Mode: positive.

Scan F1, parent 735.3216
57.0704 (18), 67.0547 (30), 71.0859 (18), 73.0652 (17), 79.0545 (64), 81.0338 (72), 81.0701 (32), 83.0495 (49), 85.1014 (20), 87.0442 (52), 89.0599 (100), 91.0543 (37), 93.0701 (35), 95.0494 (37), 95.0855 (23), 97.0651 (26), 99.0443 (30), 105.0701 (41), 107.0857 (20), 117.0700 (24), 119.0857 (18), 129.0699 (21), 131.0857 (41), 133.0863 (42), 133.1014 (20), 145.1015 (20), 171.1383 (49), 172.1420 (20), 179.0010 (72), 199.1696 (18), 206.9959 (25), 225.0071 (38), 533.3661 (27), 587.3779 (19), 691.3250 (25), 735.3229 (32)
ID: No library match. No confident formula. Fragments with one fitting formula: 171.1383 C10H19O2+, 145.1015 C11H13+, 131.0857 C10H11+, 129.0699 C10H9+, 119.0857 C9H11+, 117.0700 C9H9+, 107.0857 C8H11+, 105.0701 C8H9+, 99.0443 C5H7O2+, 97.0651 C6H9O+, 95.0855 C7H11+, 95.0494 C6H7O+, 93.0701 C7H9+, 91.0543 C7H7+, 89.0599 C4H9O2+, 87.0442 C4H7O2+, 85.1014 C6H13+, 83.0495 C5H7O+, 81.0701 C6H9+, 81.0338 C5H5O+, 79.0545 C6H7+, 73.0652 C4H9O+, 71.0859 C5H11+, 67.0547 C5H7+, 57.0704 C4H9+. Commonly read as 91.0543 (benzyl or tropylium), 89.0599 (polyethylene glycol unit), though other structures fit. RT 5.8 min.

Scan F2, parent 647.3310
57.0704 (32, C4H9+), 71.0859 (39, C5H11+), 73.0287 (5, C3H5O2+), 73.0652 (10, C4H9O+), 85.1014 (42, C6H13+), 87.0441 (4, C4H7O2+), 89.0599 (95, C4H9O2+), 99.0078 (6, C4H3O3+), 99.0442 (18, C5H7O2+), 99.1170 (5, C7H15+), 117.0911 (7, C6H13O2+), 133.0861 (32), 135.0112 (6, C4H7O3S+), 143.0341 (100, C6H7O4+), 145.0498 (73, C6H9O4+), 177.1126 (9), 179.0010 (6, C5H7O5S+), 206.9962 (21, C6H7O6S+), 225.0068 (55, C6H9O7S+)
ID: Best ion formula, uncertain: C28H55O14S+. RT 5.8 min.

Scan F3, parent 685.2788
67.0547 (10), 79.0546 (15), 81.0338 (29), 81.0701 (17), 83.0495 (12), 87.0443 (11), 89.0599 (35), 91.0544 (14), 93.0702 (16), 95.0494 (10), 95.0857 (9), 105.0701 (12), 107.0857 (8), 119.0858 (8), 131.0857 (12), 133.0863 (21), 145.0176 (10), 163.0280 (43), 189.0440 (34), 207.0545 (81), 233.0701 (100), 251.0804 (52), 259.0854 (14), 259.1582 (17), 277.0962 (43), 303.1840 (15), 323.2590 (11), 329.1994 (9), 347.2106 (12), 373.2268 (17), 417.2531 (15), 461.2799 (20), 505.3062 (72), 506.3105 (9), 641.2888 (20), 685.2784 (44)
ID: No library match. No confident formula. Losses from the precursor: CO2 to 641.2888. Fragments with one fitting formula: 131.0857 C10H11+, 119.0858 C9H11+, 107.0857 C8H11+, 105.0701 C8H9+, 95.0857 C7H11+, 95.0494 C6H7O+, 93.0702 C7H9+, 91.0544 C7H7+, 89.0599 C4H9O2+, 87.0443 C4H7O2+, 83.0495 C5H7O+, 81.0701 C6H9+, 81.0338 C5H5O+, 79.0546 C6H7+, 67.0547 C5H7+. Commonly read as 89.0599 (polyethylene glycol unit), though other structures fit. RT 5.8 min.

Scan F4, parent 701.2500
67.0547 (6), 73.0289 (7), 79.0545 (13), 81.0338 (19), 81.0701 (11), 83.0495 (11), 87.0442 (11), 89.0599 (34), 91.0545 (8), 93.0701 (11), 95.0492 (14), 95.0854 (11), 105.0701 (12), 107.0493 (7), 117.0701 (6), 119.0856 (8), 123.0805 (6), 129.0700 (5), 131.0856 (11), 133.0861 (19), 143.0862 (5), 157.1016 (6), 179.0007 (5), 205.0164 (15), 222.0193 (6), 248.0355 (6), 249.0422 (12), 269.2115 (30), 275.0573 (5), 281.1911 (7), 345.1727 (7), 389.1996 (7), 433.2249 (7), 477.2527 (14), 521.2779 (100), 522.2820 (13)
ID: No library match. Candidate ion formulas, none certain: C36H42N2NaO9S+ (score 0.13, explains 100%). Fragments with one fitting formula: 157.1016 C12H13+, 143.0862 C11H11+, 131.0856 C10H11+, 129.0700 C10H9+, 123.0805 C8H11O+, 119.0856 C9H11+, 117.0701 C9H9+, 107.0493 C7H7O+, 105.0701 C8H9+, 95.0854 C7H11+, 95.0492 C6H7O+, 93.0701 C7H9+, 91.0545 C7H7+, 89.0599 C4H9O2+, 87.0442 C4H7O2+, 83.0495 C5H7O+, 81.0701 C6H9+, 81.0338 C5H5O+, 79.0545 C6H7+, 73.0289 C3H5O2+, 67.0547 C5H7+. Commonly read as 89.0599 (polyethylene glycol unit), though other structures fit. RT 5.8 min.

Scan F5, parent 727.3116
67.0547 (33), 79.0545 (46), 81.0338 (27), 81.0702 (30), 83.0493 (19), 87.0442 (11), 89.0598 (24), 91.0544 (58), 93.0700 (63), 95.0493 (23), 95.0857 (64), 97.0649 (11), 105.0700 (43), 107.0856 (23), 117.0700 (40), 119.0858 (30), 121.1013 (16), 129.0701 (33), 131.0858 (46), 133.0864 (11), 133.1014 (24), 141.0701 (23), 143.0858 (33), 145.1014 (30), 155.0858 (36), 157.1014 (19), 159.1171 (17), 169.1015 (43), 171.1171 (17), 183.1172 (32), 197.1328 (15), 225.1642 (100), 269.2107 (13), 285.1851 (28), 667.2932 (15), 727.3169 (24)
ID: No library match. Candidate ion formulas, none certain: C42H47O11+ (score 0.58, explains 100%); C30H51N2O18+ (score 0.10, explains 100%). If right, neutral C42H46O11, [M+H]+. If C42H47O11+: assigned ions: 667.2932 C40H43O9+, 285.1851 C19H25O2+, 269.2107 C16H29O3+, 225.1642 C17H21+, 197.1328 C15H17+, 183.1172 C14H15+, 171.1171 C13H15+, 169.1015 C13H13+, 159.1171 C12H15+, 157.1014 C12H13+, 155.0858 C12H11+, 145.1014 C11H13+, 143.0858 C11H11+, 141.0701 C11H9+, 131.0858 C10H11+, 129.0701 C10H9+, 121.1013 C9H13+, 119.0858 C9H11+, 117.0700 C9H9+, 107.0856 C8H11+, 105.0700 C8H9+, 97.0649 C6H9O+, 95.0857 C7H11+, 95.0493 C6H7O+, 93.0700 C7H9+, 91.0544 C7H7+, 87.0442 C4H7O2+, 83.0493 C5H7O+, 81.0702 C6H9+, 81.0338 C5H5O+, 79.0545 C6H7+, 67.0547 C5H7+. Losses from the precursor: C2H4O2 to 667.2932. RT 5.8 min.

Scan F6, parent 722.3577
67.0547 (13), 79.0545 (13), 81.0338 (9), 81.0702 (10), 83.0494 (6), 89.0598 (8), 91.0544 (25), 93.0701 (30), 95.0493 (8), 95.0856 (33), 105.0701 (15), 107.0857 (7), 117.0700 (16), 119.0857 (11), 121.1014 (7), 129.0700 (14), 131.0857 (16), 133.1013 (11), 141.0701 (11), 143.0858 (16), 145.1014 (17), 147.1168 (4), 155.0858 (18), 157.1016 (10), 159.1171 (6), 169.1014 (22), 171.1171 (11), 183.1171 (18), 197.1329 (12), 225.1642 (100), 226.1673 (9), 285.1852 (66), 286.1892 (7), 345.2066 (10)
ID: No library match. Candidate ion formulas, none certain: C33H56NO16+ (score 0.41, explains 100%). Fragments with one fitting formula: 171.1171 C13H15+, 169.1014 C13H13+, 159.1171 C12H15+, 157.1016 C12H13+, 155.0858 C12H11+, 145.1014 C11H13+, 143.0858 C11H11+, 141.0701 C11H9+, 131.0857 C10H11+, 129.0700 C10H9+, 121.1014 C9H13+, 119.0857 C9H11+, 117.0700 C9H9+, 107.0857 C8H11+, 105.0701 C8H9+, 95.0856 C7H11+, 95.0493 C6H7O+, 93.0701 C7H9+, 91.0544 C7H7+, 89.0598 C4H9O2+, 83.0494 C5H7O+, 81.0702 C6H9+, 81.0338 C5H5O+, 79.0545 C6H7+, 67.0547 C5H7+. Commonly read as 91.0544 (benzyl or tropylium), though other structures fit. RT 5.8 min.

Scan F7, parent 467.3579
57.0705 (21, C4H9+), 71.0496 (6, C4H7O+), 71.0860 (22, C5H11+), 73.0286 (10, C3H5O2+), 73.0652 (6, C4H9O+), 81.0702 (6, C6H9+), 83.0859 (5, C6H11+), 85.1014 (24, C6H13+), 87.0445 (6, C4H7O2+), 89.0599 (100, C4H9O2+), 95.0858 (6, C7H11+), 107.0858 (5, C8H11+), 119.0858 (5, C9H11+), 131.0857 (7, C10H11+), 133.0862 (33), 171.1382 (71, C10H19O2+), 177.1125 (7), 347.1848 (7), 407.2047 (14), 447.3470 (5)
ID: [M+H]+ of C24H50O8; a weak lead is CCCCCCCCCCOCCOCCOCCOCCOCCOCCOCCO or something close to it. Class: Organooxygen compounds. RT 5.9 min.
Possible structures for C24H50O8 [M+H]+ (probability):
  CCCCCCCCCCOCCOCCOCCOCCOCCOCCOCCO, p=0.34
  none of these, p=0.66

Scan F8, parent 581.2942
67.0546 (25, C5H7+), 79.0546 (46, C6H7+), 81.0337 (62, C5H5O+), 81.0702 (45, C6H9+), 83.0494 (23, C5H7O+), 87.0443 (26, C4H7O2+), 89.0599 (99, C4H9O2+), 91.0544 (52, C7H7+), 93.0700 (48, C7H9+), 95.0493 (43, C6H7O+), 95.0857 (48, C7H11+), 105.0701 (43, C8H9+), 107.0855 (33, C8H11+), 117.0700 (28, C9H9+), 119.0856 (55, C9H11+), 121.1016 (30, C9H13+), 129.0701 (23, C10H9+), 131.0858 (41, C10H11+), 133.0864 (44), 133.1013 (35), 143.0858 (28, C11H11+), 145.1015 (38, C11H13+), 147.0806 (66, C10H11O+), 147.1172 (20, C11H15+), 157.1014 (24, C12H13+), 159.1171 (30, C12H15+), 201.1637 (30, C15H21+), 267.1230 (80, C14H19O5+), 269.2114 (32, C16H29O3+), 341.2108 (36), 401.2304 (53, C22H34NaO5+), 401.2876 (35, C20H42NaO6+), 461.2522 (55, C24H38NaO7+), 483.2934 (23, C24H44NaO8+ (loss of C4H2O3)), 521.2737 (80, C26H42NaO9+ (loss of C2H4O2)), 581.2949 (100, precursor)
ID: Best ion formula, uncertain: C28H46NaO11+. This ion alone may not settle the call. RT 5.9 min.

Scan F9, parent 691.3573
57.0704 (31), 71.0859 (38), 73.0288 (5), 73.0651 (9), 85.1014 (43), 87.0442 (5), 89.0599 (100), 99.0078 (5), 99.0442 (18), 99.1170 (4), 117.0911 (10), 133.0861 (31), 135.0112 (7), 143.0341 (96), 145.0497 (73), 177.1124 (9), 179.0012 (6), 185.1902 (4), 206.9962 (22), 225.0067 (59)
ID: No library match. No confident formula. Fragments with one fitting formula: 145.0497 C6H9O4+, 143.0341 C6H7O4+, 117.0911 C6H13O2+, 99.0442 C5H7O2+, 99.0078 C4H3O3+, 89.0599 C4H9O2+, 85.1014 C6H13+, 73.0651 C4H9O+, 73.0288 C3H5O2+, 71.0859 C5H11+, 57.0704 C4H9+. Commonly read as 89.0599 (polyethylene glycol unit), though other structures fit. RT 5.9 min.

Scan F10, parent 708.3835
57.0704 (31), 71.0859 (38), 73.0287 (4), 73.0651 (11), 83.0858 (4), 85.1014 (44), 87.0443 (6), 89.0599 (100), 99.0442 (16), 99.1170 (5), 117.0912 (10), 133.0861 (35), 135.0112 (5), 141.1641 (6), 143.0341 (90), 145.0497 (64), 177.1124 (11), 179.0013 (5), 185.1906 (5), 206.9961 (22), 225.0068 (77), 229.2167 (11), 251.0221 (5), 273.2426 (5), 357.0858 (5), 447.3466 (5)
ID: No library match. No confident formula. Fragments with one fitting formula: 145.0497 C6H9O4+, 143.0341 C6H7O4+, 141.1641 C10H21+, 117.0912 C6H13O2+, 99.0442 C5H7O2+, 89.0599 C4H9O2+, 87.0443 C4H7O2+, 85.1014 C6H13+, 73.0651 C4H9O+, 71.0859 C5H11+, 57.0704 C4H9+. Commonly read as 89.0599 (polyethylene glycol unit), though other structures fit. RT 5.9 min.

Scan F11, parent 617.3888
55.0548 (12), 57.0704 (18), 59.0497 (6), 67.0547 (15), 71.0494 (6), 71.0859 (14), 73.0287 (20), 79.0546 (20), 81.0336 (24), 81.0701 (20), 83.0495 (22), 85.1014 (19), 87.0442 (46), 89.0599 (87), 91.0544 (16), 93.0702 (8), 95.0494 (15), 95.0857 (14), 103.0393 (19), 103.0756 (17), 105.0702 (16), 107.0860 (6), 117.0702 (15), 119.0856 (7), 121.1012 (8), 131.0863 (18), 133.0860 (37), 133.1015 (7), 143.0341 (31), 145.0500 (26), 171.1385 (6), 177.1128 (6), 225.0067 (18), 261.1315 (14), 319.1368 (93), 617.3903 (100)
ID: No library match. No confident formula. Fragments with one fitting formula: 171.1385 C10H19O2+, 145.0500 C6H9O4+, 143.0341 C6H7O4+, 121.1012 C9H13+, 119.0856 C9H11+, 117.0702 C9H9+, 107.0860 C8H11+, 105.0702 C8H9+, 103.0756 C5H11O2+, 103.0393 C4H7O3+, 95.0857 C7H11+, 95.0494 C6H7O+, 93.0702 C7H9+, 91.0544 C7H7+, 89.0599 C4H9O2+, 87.0442 C4H7O2+, 85.1014 C6H13+, 83.0495 C5H7O+, 81.0701 C6H9+, 81.0336 C5H5O+, 79.0546 C6H7+, 73.0287 C3H5O2+, 71.0859 C5H11+, 71.0494 C4H7O+, 67.0547 C5H7+, 59.0497 C3H7O+, 57.0704 C4H9+, 55.0548 C4H7+. Commonly read as 91.0544 (benzyl or tropylium), 89.0599 (polyethylene glycol unit), though other structures fit. RT 5.9 min.

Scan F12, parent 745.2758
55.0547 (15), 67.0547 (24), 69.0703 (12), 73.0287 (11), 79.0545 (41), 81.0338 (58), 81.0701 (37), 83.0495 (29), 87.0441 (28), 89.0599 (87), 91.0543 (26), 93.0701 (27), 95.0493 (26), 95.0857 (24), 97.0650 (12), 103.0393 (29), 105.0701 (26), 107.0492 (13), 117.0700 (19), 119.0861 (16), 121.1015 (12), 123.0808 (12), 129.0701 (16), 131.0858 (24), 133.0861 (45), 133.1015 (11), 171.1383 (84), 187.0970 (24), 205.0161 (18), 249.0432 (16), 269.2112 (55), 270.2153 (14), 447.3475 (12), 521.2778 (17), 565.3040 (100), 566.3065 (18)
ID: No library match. No confident formula. Fragments with one fitting formula: 171.1383 C10H19O2+, 131.0858 C10H11+, 129.0701 C10H9+, 123.0808 C8H11O+, 121.1015 C9H13+, 119.0861 C9H11+, 117.0700 C9H9+, 107.0492 C7H7O+, 105.0701 C8H9+, 103.0393 C4H7O3+, 97.0650 C6H9O+, 95.0857 C7H11+, 95.0493 C6H7O+, 93.0701 C7H9+, 91.0543 C7H7+, 89.0599 C4H9O2+, 87.0441 C4H7O2+, 83.0495 C5H7O+, 81.0701 C6H9+, 81.0338 C5H5O+, 79.0545 C6H7+, 73.0287 C3H5O2+, 69.0703 C5H9+, 67.0547 C5H7+, 55.0547 C4H7+. Commonly read as 91.0543 (benzyl or tropylium), 89.0599 (polyethylene glycol unit), though other structures fit. RT 5.9 min.

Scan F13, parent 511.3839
57.0704 (19, C4H9+), 71.0859 (20, C5H11+), 73.0288 (7, C3H5O2+), 73.0650 (6, C4H9O+), 85.1013 (17, C6H13+), 87.0443 (41, C4H7O2+), 89.0599 (90, C4H9O2+), 101.0600 (4, C5H9O2+), 117.0911 (5, C6H13O2+), 133.0861 (36), 171.1382 (100, C10H19O2+), 177.1121 (8)
ID: [M+H]+ of C26H54O9; a weak lead is CCCCCCCCCCOCCOCCOCCOCCOCCOCCOCCOCCO or something close to it. Class: Organooxygen compounds. RT 5.9 min.
Possible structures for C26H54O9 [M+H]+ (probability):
  CCCCCCCCCCOCCOCCOCCOCCOCCOCCOCCOCCO, p=0.39
  none of these, p=0.61

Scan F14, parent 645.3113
67.0547 (22, C5H7+), 73.0287 (9, C3H5O2+), 79.0545 (22, C6H7+), 81.0337 (15, C5H5O+), 81.0701 (14, C6H9+), 83.0493 (11, C5H7O+), 87.0442 (14, C4H7O2+), 89.0599 (23, C4H9O2+), 91.0544 (33, C7H7+), 93.0700 (37, C7H9+), 95.0492 (11, C6H7O+), 95.0857 (44, C7H11+), 103.0394 (6, C4H7O3+), 105.0700 (24, C8H9+), 107.0858 (13, C8H11+), 117.0700 (18, C9H9+), 119.0857 (15, C9H11+), 121.1013 (6, C9H13+), 129.0702 (18, C10H9+), 131.0857 (23, C10H11+), 133.0861 (14), 133.1011 (10), 141.0702 (17, C11H9+), 143.0857 (20, C11H11+), 145.1016 (17, C11H13+), 155.0857 (21, C12H11+), 157.1015 (15, C12H13+), 159.1175 (8, C12H15+), 169.1012 (31, C13H13+), 171.1167 (12, C13H15+), 171.1381 (19, C10H19O2+), 183.1171 (23, C14H15+), 197.1327 (14, C15H17+), 225.1642 (100, C17H21+), 226.1675 (12), 285.1851 (44, C19H25O2+)
ID: Best ion formula, uncertain: C31H49O14+. RT 5.9 min.

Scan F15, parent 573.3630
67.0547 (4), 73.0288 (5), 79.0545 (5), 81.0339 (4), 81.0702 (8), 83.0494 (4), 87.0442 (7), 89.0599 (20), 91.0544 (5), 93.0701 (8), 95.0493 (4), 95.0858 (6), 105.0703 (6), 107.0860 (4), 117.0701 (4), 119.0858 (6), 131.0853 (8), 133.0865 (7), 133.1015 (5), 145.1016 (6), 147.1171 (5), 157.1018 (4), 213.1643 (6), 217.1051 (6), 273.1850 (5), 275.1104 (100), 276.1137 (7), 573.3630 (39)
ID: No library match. No confident formula. Fragments with one fitting formula: 145.1016 C11H13+, 131.0853 C10H11+, 119.0858 C9H11+, 105.0703 C8H9+, 95.0858 C7H11+, 93.0701 C7H9+, 89.0599 C4H9O2+, 87.0442 C4H7O2+, 81.0702 C6H9+. Commonly read as 89.0599 (polyethylene glycol unit), though other structures fit. RT 5.9 min.

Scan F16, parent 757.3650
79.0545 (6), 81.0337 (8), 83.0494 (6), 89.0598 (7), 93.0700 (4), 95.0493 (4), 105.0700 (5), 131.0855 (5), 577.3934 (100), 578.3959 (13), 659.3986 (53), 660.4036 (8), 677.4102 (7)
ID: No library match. No confident formula. Fragments with one fitting formula: 89.0598 C4H9O2+, 83.0494 C5H7O+, 81.0337 C5H5O+, 79.0545 C6H7+. RT 5.9 min.

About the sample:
Instrument: Q Exactive
Method: C18 RP-UHPLC Q Exactive positive
Run type: blank
Title: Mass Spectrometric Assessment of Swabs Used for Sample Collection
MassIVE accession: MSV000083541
